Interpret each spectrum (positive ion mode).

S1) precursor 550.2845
173.1323=100 (C13H17+); 131.0855=26 (C10H11+); 145.1010=20 (C11H13+); 117.0700=18 (C9H9+); 174.1356=18; 233.1534=14 (C15H21O2+); 193.0493=6 (C10H9O4+); 91.0546=6 (C7H7+); 119.0856=6 (C9H11+); 79.0548=6 (C6H7+); 95.0859=6 (C7H11+); 93.0703=6 (C7H9+); 105.0701=5 (C8H9+); 107.0858=5 (C8H11+)
Assignment: C25H44NO12+; most likely C25H40O12 as [M+NH4]+. No structure assigned. This scan alone may not settle the call. Estimated probability 0.73. Eluted at 285 s.

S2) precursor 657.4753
117.0912=100 (C6H13O2+); 81.0340=35 (C5H5O+); 89.0602=35 (C4H9O2+); 79.0548=29 (C6H7+); 175.1328=29 (C9H19O3+); 83.0497=22 (C5H7O+); 133.0859=22; 91.0546=21 (C7H7+); 105.0702=18 (C8H9+); 131.0856=18 (C10H11+); 93.0703=18 (C7H9+); 95.0495=18 (C6H7O+); 115.0755=18 (C6H11O2+); 81.0704=17 (C6H9+)
Assignment: [M+H]+ of C33H68O12; best candidate, uncertain: PPG (11), CC(O)COC(C)COC(C)COC(C)COC(C)COC(C)COC(C)COC(C)COC(C)COC(C)COC(C)CO. Class: Organooxygen compounds. This scan alone may not settle the call. Estimated probability 0.68. Eluted at 286 s.
Possible structures for C33H68O12 [M+H]+ (probability): PPG (11), CC(O)COC(C)COC(C)COC(C)COC(C)COC(C)COC(C)COC(C)COC(C)COC(C)COC(C)CO, p=0.68; not listed, p=0.32

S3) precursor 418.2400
391.1457=100; 221.1534=97 (C14H21O2+); 161.1323=84 (C12H17+); 203.1429=42 (C14H19O+); 121.1012=30 (C9H13+); 119.0856=30 (C9H11+); 281.1742=30 (C16H25O4+); 81.0704=28 (C6H9+); 107.0858=26 (C8H11+); 95.0859=25 (C7H11+); 239.1639=25 (C14H23O3+); 175.1480=23 (C13H19+); 93.0703=22 (C7H9+); 185.1322=22 (C14H17+)
Assignment: C20H36NO8+; most likely C20H32O8 as [M+NH4]+. No structure assigned. Estimated probability 0.93. Eluted at 286 s.

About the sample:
Sample origin: Homo sapiens
Instrument: Q Exactive
Preparation in this study: Dry skin swabs extracted and analysed by LC-MS on a Q Exactive; injection and extraction blanks included.
Material: skin swab, left hip (dry swab)
Time: 4 days since placement
Clinical group: pre rupture
Title: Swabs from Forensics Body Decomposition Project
